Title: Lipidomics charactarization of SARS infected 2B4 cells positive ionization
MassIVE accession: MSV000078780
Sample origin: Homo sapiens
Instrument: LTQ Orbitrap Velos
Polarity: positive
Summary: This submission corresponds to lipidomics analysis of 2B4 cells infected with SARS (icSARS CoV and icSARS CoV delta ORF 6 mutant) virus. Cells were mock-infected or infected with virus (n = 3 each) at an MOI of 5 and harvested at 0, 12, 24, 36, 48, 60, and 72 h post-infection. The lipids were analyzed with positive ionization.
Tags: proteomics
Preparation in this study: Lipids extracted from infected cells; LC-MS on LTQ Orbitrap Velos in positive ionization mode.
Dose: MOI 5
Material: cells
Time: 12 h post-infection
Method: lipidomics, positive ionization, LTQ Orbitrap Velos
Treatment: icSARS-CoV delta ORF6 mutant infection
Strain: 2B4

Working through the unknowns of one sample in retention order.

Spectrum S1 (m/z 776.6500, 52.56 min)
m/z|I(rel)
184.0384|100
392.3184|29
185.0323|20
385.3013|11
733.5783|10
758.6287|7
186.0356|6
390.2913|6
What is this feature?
Best ion formula, uncertain: C44H91NO7P+. This scan alone may not settle the call.

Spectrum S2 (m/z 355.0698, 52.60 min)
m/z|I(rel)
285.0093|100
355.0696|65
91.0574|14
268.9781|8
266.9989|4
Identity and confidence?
Reads as siloxane background ion. Estimated probability 0.95.

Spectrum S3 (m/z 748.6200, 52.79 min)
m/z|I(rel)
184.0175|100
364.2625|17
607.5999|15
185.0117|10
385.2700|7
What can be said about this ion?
Best ion formula, uncertain: C42H87NO7P+. This scan alone may not settle the call.
